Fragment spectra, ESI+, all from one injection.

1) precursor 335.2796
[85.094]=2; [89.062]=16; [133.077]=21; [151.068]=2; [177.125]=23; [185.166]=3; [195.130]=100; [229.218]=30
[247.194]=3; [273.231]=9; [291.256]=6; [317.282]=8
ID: The ion is C18H39O5+. A better scan would help confirm this. Much of the strong signal is not assigned to this ion. Retention 14.7 min.

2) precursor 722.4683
[103.039]=100 C4H7O3+; [121.065]=9 C8H9O+; [133.086]=7 C6H13O3+; [147.065]=11 C6H11O4+; [147.080]=7 C10H11O+; [149.096]=2; [165.091]=10 C10H13O2+; [191.092]=3
[191.103]=2; [209.117]=3; [233.190]=22 C16H25O+; [235.117]=6 C10H19O6+; [259.205]=2; [277.216]=31 C18H29O2+; [722.470]=3 C36H68NO13+ precursor
ID: Tentatively CCCCCCCCc1ccc(OCCOCCOCCOCCOCCOCCOCCOCCOCCOCCOCC(=O)O)cc1 or a related isomer (C36H64O13, [M+NH4]+). Retention 14.7 min.
Chance of each structure for C36H64O13 [M+NH4]+: CC(C)(C)CC(C)(C)c1ccc(OCCOCCOCCOCCOCCOCCOCCOCCOCCOCCOCC(=O)O)cc1, p=0.30 | CCCCCCCCc1ccc(OCCOCCOCCOCCOCCOCCOCCOCCOCCOCCOCC(=O)O)cc1, p=0.14 | none of these, p=0.56

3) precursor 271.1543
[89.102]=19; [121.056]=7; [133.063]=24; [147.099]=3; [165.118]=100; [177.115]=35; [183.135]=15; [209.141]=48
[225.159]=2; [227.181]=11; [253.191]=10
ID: The ion is C14H23O5+. A better scan would help confirm this. Much of the strong signal is not assigned to this ion. Retention 14.8 min.

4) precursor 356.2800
[121.065]=34 C8H9O+; [133.086]=17; [139.075]=6 C8H11O2+; [147.080]=3; [165.091]=50 C10H13O2+; [183.101]=3; [209.117]=5; [227.128]=100 C12H19O4+
[231.078]=4; [232.081]=3; [320.256]=6
ID: Tentatively CC(C)(C)CC(C)(C)c1ccc(OCCOCCOCCO)cc1 or a related isomer (C20H34O4, [M+NH4]+). Retention 14.9 min.
Chance of each structure for C20H34O4 [M+NH4]+: CC(C)(C)CC(C)(C)c1ccc(OCCOCCOCCO)cc1, p=0.47 | CCCCCC(C)(C)c1ccc(OCCOCCOCCO)cc1, p=0.06 | none of these, p=0.47

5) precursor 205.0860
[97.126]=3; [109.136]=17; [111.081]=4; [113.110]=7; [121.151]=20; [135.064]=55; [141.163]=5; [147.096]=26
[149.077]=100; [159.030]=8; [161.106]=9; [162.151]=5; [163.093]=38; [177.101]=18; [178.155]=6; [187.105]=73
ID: The ion is C12H13O3+. A better scan would help confirm this. Much of the strong signal is not assigned to this ion. Retention 15.0 min.

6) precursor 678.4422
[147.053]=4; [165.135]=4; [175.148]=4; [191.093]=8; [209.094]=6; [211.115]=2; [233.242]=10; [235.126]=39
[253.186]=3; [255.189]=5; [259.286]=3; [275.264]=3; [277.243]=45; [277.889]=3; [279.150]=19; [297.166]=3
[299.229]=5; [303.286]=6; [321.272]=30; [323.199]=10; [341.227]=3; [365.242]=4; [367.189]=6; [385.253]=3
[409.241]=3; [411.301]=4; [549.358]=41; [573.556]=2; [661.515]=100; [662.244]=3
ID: The ion is C34H64NO12+. A better scan would help confirm this. Much of the strong signal is not assigned to this ion. Retention 15.0 min.

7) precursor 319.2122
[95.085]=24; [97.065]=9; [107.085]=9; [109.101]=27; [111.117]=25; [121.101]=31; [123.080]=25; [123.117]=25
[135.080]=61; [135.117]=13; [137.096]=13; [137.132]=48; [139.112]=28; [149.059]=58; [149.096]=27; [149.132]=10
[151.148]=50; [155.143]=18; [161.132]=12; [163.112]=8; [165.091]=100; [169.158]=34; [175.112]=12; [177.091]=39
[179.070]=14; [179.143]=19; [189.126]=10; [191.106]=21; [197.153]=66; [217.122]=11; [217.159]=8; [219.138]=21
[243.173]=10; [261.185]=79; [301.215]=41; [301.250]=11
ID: Low-mass fragments fit 161.132 C12H17+, 151.148 C11H19+, 149.132 C11H17+, 137.132 C10H17+, 123.117 C9H15+, 111.117 C8H15+, 109.101 C8H13+, 107.085 C8H11+, 95.085 C7H11+. Tentative formulas, best first: C17H27N4O2+, score 0.16. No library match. Retention 15.0 min.

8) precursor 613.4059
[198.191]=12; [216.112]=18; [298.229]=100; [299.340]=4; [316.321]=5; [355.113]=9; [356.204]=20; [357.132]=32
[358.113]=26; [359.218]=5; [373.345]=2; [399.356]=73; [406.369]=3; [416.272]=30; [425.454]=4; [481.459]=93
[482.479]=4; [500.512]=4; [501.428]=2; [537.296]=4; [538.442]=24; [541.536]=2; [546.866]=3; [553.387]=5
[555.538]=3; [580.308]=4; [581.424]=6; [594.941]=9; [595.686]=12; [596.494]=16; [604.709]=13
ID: Tentative composition C32H57N2O9+. A better scan would help confirm this. Retention 15.1 min.

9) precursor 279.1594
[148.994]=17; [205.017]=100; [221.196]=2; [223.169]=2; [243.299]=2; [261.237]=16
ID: The ion is C16H23O4+. A better scan would help confirm this. Much of the strong signal is not assigned to this ion. Retention 15.1 min.

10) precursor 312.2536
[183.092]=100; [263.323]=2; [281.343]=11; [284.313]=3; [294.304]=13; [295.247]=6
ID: Tentative composition C18H34NO3+. A better scan would help confirm this. Much of the strong signal is not assigned to this ion. Retention 15.2 min.

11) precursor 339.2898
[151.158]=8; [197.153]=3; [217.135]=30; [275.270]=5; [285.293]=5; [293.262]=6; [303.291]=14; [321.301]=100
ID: The ion is C21H39O3+. A better scan would help confirm this. Much of the strong signal is not assigned to this ion. Retention 15.3 min.

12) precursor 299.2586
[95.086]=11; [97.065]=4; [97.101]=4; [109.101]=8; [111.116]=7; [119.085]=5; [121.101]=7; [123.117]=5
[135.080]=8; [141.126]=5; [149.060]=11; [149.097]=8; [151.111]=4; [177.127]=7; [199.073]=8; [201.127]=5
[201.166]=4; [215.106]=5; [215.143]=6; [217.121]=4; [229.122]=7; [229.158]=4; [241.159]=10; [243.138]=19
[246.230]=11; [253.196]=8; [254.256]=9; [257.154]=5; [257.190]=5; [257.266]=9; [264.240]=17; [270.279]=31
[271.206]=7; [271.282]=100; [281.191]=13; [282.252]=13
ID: Low-mass fragments fit 123.117 C9H15+, 111.116 C8H15+, 109.101 C8H13+, 95.086 C7H11+. Formula: undetermined. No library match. Retention 15.4 min.

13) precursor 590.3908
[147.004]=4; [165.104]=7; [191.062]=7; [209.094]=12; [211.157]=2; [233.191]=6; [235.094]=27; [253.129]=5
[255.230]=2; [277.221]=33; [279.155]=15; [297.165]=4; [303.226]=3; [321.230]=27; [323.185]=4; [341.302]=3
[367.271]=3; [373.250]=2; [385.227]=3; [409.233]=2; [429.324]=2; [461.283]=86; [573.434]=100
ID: The ion is C30H56NO10+. A better scan would help confirm this. Much of the strong signal is not assigned to this ion. Retention 15.6 min.

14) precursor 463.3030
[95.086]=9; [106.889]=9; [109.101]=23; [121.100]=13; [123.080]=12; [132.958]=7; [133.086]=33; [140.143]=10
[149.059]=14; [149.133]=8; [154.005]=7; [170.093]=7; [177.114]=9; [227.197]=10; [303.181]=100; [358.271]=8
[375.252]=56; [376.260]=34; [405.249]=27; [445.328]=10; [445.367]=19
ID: Low-mass fragments fit 140.143 C9H18N+, 133.086 C6H13O3+, 121.100 C9H13+, 109.101 C8H13+, 95.086 C7H11+. Formula: undetermined. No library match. Retention 15.7 min.

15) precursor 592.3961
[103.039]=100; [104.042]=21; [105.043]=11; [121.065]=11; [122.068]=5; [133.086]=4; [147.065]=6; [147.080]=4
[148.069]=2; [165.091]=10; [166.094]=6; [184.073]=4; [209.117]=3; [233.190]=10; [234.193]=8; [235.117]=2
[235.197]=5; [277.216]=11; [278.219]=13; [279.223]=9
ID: Ion C30H56NO10+, likely [M+NH4]+ of C30H52O10; structure open. The selected precursor is its M+2 isotope peak. Retention 15.8 min.

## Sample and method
Species: Homo sapiens
MS platform: LTQ Orbitrap Velos
Study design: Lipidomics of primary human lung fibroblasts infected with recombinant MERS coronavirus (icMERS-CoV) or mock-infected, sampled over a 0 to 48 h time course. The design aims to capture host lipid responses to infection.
Sample metadata: treatment: mock infection (control); time: 36 h; material: primary lung fibroblasts; method: lipidomics LC-MS/MS, HSST3 column, positive mode
Data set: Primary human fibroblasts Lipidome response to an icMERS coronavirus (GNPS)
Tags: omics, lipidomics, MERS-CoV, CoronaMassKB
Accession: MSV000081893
